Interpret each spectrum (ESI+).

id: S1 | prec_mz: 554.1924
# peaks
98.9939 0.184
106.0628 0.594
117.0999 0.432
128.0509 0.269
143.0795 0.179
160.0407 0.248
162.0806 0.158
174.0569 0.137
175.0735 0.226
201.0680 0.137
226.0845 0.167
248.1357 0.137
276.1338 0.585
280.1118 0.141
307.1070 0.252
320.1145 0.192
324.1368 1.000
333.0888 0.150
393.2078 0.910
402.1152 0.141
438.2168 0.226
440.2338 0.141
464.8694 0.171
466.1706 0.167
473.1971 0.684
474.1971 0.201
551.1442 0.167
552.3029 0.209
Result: Likely formula C23H31N5O9S ([M+H]+, ion C23H32N5O9S+). This scan alone may not settle the call. Elutes at 2.6 min.
Assigned peaks: 175.0735 C9H9N3O+•; 201.0680 C8H13N2O2S+; 248.1357 C8H18N5O4+; 276.1338 C14H18N3O3+; 320.1145 C13H22NO6S+; 324.1368 C15H22N3O3S+; 333.0888 C16H17N2O4S+; 393.2078 C20H31N3O3S+•; 438.2168 C20H32N5O4S+; 466.1706 C23H24N5O6+; 474.1971 C22H28N5O7+
Chance of each structure for C23H31N5O9S [M+H]+: CCN(CCNC(=O)NC(C(=O)NC(C(=O)O)C1NC(C(=O)O)C(C)(C)S1)c1ccccc1)C(=O)C(=O)O, p=0.18; not listed, p=0.82

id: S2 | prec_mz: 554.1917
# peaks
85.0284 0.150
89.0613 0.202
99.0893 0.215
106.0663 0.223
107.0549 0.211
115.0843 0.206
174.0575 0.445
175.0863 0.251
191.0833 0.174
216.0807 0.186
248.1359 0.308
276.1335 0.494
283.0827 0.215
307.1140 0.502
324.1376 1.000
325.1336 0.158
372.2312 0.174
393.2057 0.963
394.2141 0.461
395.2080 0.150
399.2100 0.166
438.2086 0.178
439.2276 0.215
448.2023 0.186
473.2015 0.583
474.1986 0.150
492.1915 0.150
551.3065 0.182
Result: Likely formula C23H31N5O9S ([M+H]+, ion C23H32N5O9S+). This scan alone may not settle the call. Elutes at 2.6 min.
Assigned peaks: 85.0284 C4H5O2+; 174.0575 C7H12NO2S+; 175.0863 C10H11N2O+; 276.1335 C14H18N3O3+; 393.2057 C20H31N3O3S+•; 394.2141 C20H32N3O3S+; 438.2086 C20H30N4O7+•; 473.2015 C23H29N4O7+; 492.1915 C22H30N5O6S+
Chance of each structure for C23H31N5O9S [M+H]+: CCN(CCNC(=O)NC(C(=O)NC(C(=O)O)C1NC(C(=O)O)C(C)(C)S1)c1ccccc1)C(=O)C(=O)O, p=0.20; not listed, p=0.80

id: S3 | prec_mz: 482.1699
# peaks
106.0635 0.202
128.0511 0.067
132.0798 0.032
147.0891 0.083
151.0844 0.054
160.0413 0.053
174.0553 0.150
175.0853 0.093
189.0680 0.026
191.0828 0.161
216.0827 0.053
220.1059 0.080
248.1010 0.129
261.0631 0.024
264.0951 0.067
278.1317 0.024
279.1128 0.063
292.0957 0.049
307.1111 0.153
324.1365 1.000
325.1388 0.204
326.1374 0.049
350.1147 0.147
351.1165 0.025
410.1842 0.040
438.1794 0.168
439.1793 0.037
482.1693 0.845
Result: Likely formula C20H27N5O7S ([M+H]+, ion C20H28N5O7S+). Elutes at 2.6 min.
Assigned peaks: 174.0553 C10H8NO2+; 248.1010 C12H14N3O3+; 307.1111 C15H19N2O3S+; 324.1365 C15H22N3O3S+; 438.1794 C19H28N5O5S+; 482.1693 C20H28N5O7S+ (precursor)

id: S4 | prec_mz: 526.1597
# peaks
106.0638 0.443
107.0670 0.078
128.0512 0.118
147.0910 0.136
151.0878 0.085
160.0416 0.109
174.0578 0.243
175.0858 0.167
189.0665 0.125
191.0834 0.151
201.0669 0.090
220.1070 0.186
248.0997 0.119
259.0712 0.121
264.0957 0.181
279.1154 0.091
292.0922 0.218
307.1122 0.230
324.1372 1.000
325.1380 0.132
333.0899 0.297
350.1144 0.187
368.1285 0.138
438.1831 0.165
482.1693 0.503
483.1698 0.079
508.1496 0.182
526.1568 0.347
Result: Best ion formula, uncertain: C21H28N5O9S+. Elutes at 2.6 min.
Assigned peaks: 147.0910 C9H11N2+; 160.0416 C6H10NO2S+; 174.0578 C7H12NO2S+; 175.0858 C10H11N2O+; 189.0665 C10H9N2O2+; 220.1070 C11H14N3O2+; 279.1154 C14H19N2O2S+; 324.1372 C15H22N3O3S+; 333.0899 C16H17N2O4S+; 482.1693 C20H28N5O7S+; 508.1496 C21H26N5O8S+; 526.1568 C21H28N5O9S+ (precursor)

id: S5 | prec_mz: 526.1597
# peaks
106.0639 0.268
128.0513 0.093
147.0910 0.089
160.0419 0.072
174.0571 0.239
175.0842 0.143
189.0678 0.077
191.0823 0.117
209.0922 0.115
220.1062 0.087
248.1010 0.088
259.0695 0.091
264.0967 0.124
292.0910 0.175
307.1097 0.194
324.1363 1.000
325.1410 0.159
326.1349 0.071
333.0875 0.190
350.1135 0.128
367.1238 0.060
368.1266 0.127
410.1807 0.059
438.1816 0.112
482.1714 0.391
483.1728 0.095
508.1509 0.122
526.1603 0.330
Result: Best ion formula, uncertain: C21H28N5O9S+. Elutes at 2.6 min.
Assigned peaks: 106.0639 C7H8N+; 147.0910 C9H11N2+; 160.0419 C6H10NO2S+; 174.0571 C7H12NO2S+; 191.0823 C10H11N2O2+; 209.0922 C10H13N2O3+; 248.1010 C12H14N3O3+; 264.0967 C12H14N3O4+; 307.1097 C15H19N2O3S+; 324.1363 C15H22N3O3S+; 326.1349 C14H20N3O6+; 368.1266 C16H22N3O5S+; 438.1816 C19H28N5O5S+; 482.1714 C20H28N5O7S+; 508.1509 C21H26N5O8S+; 526.1603 C21H28N5O9S+ (precursor)

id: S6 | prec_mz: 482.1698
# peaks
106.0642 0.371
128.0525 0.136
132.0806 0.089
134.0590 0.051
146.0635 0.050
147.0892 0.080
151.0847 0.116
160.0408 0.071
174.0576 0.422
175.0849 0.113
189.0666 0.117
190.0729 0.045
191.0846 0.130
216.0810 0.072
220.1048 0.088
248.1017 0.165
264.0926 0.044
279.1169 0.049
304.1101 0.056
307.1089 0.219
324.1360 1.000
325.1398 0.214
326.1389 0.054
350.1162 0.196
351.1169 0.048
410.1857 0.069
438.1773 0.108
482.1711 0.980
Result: Likely formula C20H27N5O7S ([M+H]+, ion C20H28N5O7S+). Elutes at 2.6 min.
Assigned peaks: 106.0642 C7H8N+; 128.0525 C6H10NS+; 132.0806 C9H10N+; 134.0590 C8H8NO+; 146.0635 C6H12NOS+; 151.0847 C6H9N5+•; 174.0576 C7H12NO2S+; 175.0849 C8H9N5+•; 189.0666 C10H9N2O2+; 248.1017 C12H14N3O3+; 264.0926 C7H14N5O6+; 304.1101 C15H18N3O2S+; 324.1360 C15H22N3O3S+; 350.1162 C16H20N3O4S+; 410.1857 C18H28N5O4S+; 438.1773 C19H28N5O5S+; 482.1711 C20H28N5O7S+ (precursor)

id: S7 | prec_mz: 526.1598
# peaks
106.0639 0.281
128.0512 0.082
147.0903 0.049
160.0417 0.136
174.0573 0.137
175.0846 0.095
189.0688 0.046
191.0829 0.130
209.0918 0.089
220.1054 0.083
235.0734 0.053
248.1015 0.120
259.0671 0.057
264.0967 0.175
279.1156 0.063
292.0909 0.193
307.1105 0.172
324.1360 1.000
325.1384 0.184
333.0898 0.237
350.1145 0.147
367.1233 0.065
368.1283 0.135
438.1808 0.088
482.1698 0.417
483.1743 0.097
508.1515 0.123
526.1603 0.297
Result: Best ion formula, uncertain: C21H28N5O9S+. Elutes at 2.6 min.
Assigned peaks: 160.0417 C6H10NO2S+; 174.0573 C7H12NO2S+; 209.0918 C10H13N2O3+; 235.0734 C8H15N2O4S+; 248.1015 C12H14N3O3+; 259.0671 C8H11N4O6+; 264.0967 C12H14N3O4+; 279.1156 C14H19N2O2S+; 307.1105 C15H19N2O3S+; 324.1360 C15H22N3O3S+; 333.0898 C16H17N2O4S+; 438.1808 C19H28N5O5S+; 482.1698 C20H28N5O7S+; 508.1515 C21H26N5O8S+; 526.1603 C21H28N5O9S+ (precursor)

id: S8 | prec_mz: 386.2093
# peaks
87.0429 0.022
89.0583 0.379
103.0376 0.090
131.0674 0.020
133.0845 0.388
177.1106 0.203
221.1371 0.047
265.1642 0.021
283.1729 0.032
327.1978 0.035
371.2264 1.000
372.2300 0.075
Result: Likely magnesium adduct ion: MgC13H34N2O9+. This scan alone may not settle the call. Elutes at 2.6 min.

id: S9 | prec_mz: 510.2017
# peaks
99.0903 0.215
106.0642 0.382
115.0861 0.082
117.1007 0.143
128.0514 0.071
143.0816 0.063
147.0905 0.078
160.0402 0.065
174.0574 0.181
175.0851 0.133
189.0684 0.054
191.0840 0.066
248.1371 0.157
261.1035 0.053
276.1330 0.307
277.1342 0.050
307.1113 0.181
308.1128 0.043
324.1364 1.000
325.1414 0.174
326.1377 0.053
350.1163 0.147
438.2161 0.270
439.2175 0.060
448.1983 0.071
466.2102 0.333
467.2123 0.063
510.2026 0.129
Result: Best ion formula, uncertain: C22H32N5O7S+. Elutes at 2.7 min.
Assigned peaks: 106.0642 C7H8N+; 115.0861 C5H11N2O+; 143.0816 C6H11N2O2+; 147.0905 C9H11N2+; 174.0574 C7H12NO2S+; 175.0851 C8H9N5+•; 276.1330 C14H18N3O3+; 307.1113 C15H19N2O3S+; 324.1364 C15H22N3O3S+; 350.1163 C16H20N3O4S+; 438.2161 C20H32N5O4S+; 466.2102 C21H32N5O5S+; 510.2026 C22H32N5O7S+ (precursor)

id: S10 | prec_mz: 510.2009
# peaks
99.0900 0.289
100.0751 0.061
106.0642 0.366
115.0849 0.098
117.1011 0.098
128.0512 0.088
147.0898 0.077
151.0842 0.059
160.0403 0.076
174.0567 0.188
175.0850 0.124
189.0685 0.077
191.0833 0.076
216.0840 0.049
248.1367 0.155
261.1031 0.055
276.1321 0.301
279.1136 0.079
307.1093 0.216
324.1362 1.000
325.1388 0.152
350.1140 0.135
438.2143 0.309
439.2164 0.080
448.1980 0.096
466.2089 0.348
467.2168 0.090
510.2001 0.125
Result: Best ion formula, uncertain: C22H32N5O7S+. Elutes at 2.7 min.
Assigned peaks: 100.0751 C5H10NO+; 106.0642 C7H8N+; 117.1011 C5H13N2O+; 175.0850 C8H9N5+•; 216.0840 C13H14NS+; 261.1031 C17H13N2O+; 276.1321 C14H18N3O3+; 279.1136 C17H15N2O2+; 324.1362 C15H22N3O3S+; 438.2143 C20H32N5O4S+; 466.2089 C21H32N5O5S+; 510.2001 C22H32N5O7S+ (precursor)

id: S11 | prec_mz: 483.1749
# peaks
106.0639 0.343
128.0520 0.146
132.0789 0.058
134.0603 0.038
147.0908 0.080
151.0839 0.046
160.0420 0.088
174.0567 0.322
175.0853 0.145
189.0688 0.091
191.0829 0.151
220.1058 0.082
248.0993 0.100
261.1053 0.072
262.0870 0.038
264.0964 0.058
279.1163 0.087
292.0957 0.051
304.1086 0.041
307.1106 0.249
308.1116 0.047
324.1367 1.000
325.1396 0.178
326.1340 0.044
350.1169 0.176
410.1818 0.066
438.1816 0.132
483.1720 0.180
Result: Best ion formula, uncertain: C20H28N5O7S+. The selected precursor is its M+1 isotope peak. Elutes at 2.7 min.

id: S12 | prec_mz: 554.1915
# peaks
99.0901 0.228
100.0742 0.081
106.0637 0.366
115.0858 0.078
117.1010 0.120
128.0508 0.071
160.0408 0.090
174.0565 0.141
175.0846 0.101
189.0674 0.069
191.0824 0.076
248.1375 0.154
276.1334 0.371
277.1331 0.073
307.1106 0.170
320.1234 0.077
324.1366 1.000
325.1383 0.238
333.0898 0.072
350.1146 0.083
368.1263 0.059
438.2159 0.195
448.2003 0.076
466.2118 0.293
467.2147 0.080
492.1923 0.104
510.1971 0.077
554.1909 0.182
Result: Best ion formula, uncertain: C23H32N5O9S+. Class: Carboxylic acids and derivatives. Elutes at 2.7 min.
Assigned peaks: 115.0858 C5H11N2O+; 248.1375 C13H18N3O2+; 276.1334 C14H18N3O3+; 307.1106 C15H19N2O3S+; 324.1366 C15H22N3O3S+; 333.0898 C16H17N2O4S+; 368.1263 C16H22N3O5S+; 438.2159 C20H32N5O4S+; 466.2118 C21H32N5O5S+; 492.1923 C22H30N5O6S+; 554.1909 C23H32N5O9S+ (precursor)

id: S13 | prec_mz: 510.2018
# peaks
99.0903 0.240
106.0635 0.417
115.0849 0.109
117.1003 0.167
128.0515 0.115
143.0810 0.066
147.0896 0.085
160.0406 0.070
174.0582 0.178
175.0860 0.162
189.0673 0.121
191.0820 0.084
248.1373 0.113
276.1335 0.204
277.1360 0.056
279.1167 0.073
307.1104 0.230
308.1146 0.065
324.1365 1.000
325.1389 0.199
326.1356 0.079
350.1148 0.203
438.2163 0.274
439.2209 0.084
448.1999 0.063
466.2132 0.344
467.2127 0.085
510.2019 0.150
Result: Best ion formula, uncertain: C22H32N5O7S+. Elutes at 2.7 min.
Assigned peaks: 143.0810 C6H11N2O2+; 174.0582 C7H12NO2S+; 175.0860 C10H11N2O+; 191.0820 C10H11N2O2+; 248.1373 C13H18N3O2+; 276.1335 C14H18N3O3+; 307.1104 C15H19N2O3S+; 324.1365 C15H22N3O3S+; 438.2163 C20H32N5O4S+; 448.1999 C21H30N5O4S+; 466.2132 C21H32N5O5S+; 510.2019 C22H32N5O7S+ (precursor)

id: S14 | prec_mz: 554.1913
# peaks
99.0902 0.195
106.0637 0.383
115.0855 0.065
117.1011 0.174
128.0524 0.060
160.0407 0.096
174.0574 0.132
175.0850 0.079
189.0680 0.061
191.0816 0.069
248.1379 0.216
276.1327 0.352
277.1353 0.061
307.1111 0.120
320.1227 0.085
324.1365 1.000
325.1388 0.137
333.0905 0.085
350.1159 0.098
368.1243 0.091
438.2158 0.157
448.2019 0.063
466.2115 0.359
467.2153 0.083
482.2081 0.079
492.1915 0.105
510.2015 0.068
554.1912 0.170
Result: Likely formula C23H31N5O9S ([M+H]+, ion C23H32N5O9S+). Class: Carboxylic acids and derivatives. Elutes at 2.7 min.
Assigned peaks: 115.0855 C5H11N2O+; 128.0524 C6H10NS+; 174.0574 C7H12NO2S+; 189.0680 C7H13N2O2S+; 191.0816 C10H11N2O2+; 248.1379 C13H18N3O2+; 276.1327 C14H18N3O3+; 324.1365 C15H22N3O3S+; 350.1159 C16H20N3O4S+; 438.2158 C20H32N5O4S+; 466.2115 C21H32N5O5S+; 482.2081 C21H32N5O6S+; 492.1915 C22H30N5O6S+; 510.2015 C22H32N5O7S+; 554.1912 C23H32N5O9S+ (precursor)
Chance of each structure for C23H31N5O9S [M+H]+: CCN(CCNC(=O)NC(C(=O)NC(C(=O)O)C1NC(C(=O)O)C(C)(C)S1)c1ccccc1)C(=O)C(=O)O, p=0.28; not listed, p=0.72

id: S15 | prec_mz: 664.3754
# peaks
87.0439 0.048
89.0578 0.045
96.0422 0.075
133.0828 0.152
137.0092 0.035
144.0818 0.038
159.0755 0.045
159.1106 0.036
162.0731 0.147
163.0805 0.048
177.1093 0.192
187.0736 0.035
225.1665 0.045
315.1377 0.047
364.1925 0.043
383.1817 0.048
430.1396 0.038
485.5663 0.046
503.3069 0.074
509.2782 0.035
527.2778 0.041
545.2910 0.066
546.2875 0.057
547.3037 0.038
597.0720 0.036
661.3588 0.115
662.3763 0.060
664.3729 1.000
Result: Best ion formula, uncertain: C28H58NO16+. Another ion of the same compound would help confirm this. Elutes at 2.7 min.

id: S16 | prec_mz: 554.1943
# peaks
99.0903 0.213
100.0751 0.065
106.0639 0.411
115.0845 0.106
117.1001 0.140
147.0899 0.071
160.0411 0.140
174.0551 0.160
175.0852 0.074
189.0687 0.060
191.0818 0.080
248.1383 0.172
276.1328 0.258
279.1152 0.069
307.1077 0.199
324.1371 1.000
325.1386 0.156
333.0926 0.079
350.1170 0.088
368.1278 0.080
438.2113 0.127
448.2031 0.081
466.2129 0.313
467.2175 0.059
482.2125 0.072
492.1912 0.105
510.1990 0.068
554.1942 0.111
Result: Likely formula C23H31N5O9S ([M+H]+, ion C23H32N5O9S+). Class: Carboxylic acids and derivatives. Elutes at 2.7 min.
Assigned peaks: 100.0751 C5H10NO+; 106.0639 C7H8N+; 174.0551 C10H8NO2+; 191.0818 C10H11N2O2+; 248.1383 C13H18N3O2+; 276.1328 C14H18N3O3+; 324.1371 C15H22N3O3S+; 368.1278 C16H22N3O5S+; 466.2129 C21H32N5O5S+; 482.2125 C22H32N3O9+; 492.1912 C22H30N5O6S+; 510.1990 C22H32N5O7S+; 554.1942 C23H32N5O9S+ (precursor)
Chance of each structure for C23H31N5O9S [M+H]+: CCN(CCNC(=O)NC(C(=O)NC(C(=O)O)C1NC(C(=O)O)C(C)(C)S1)c1ccccc1)C(=O)C(=O)O, p=0.28; not listed, p=0.72

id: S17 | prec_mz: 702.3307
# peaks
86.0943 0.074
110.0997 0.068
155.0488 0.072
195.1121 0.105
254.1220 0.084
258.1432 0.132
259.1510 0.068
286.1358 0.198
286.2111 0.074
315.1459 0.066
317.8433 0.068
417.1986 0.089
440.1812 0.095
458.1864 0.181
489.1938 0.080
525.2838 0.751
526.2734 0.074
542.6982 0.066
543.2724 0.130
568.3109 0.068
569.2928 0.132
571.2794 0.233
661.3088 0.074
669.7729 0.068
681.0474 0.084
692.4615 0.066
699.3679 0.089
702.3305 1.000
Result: Likely formula C29H47N7O13 ([M+H]+, ion C29H48N7O13+). This scan alone may not settle the call. Elutes at 2.8 min.
Assigned peaks: 155.0488 C11H7O+; 195.1121 C10H15N2O2+; 254.1220 C9H20NO7+; 259.1510 C9H19N6O3+; 286.1358 C7H20N5O7+; 286.2111 C14H28N3O3+; 440.1812 C11H30N5O13+; 543.2724 C22H43N2O13+; 571.2794 C22H43N4O13+; 702.3305 C29H48N7O13+ (precursor)

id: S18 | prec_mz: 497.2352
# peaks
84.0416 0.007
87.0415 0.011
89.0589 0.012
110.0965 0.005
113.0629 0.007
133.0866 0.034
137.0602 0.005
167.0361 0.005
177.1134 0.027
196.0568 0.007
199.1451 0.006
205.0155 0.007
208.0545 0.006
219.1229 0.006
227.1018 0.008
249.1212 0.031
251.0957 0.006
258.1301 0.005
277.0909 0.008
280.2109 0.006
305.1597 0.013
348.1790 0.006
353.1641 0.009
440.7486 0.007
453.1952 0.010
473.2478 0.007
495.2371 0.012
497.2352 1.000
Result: Possibly a dimer of the ion at 249.1212. Small ions: 137.0602 C8H9O2+, 133.0866 C6H13O3+, 110.0965 C7H12N+, 89.0589 C4H9O2+. Commonly read as 133.0866 (polyethylene glycol unit), 89.0589 (polyethylene glycol unit), though other structures fit. Elutes at 2.8 min.

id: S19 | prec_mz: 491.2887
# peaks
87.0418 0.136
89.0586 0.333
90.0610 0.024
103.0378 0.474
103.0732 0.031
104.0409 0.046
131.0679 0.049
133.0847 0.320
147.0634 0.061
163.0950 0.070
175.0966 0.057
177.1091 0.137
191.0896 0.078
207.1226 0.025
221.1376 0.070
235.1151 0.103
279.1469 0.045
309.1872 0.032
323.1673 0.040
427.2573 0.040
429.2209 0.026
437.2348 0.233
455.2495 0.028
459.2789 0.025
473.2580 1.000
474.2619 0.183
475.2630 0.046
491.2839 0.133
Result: Best ion formula, uncertain: C28H44O5P+. This spectrum alone may not be enough to confirm it. Elutes at 2.9 min.

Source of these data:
Source: Homo sapiens
Mass spectrometer: maXis impact HD
Study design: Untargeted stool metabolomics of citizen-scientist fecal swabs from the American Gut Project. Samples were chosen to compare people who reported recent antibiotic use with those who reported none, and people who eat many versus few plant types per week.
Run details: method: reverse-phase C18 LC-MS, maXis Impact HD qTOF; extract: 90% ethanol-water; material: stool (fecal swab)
Project: American Gut Phase 1 - Metabolomics
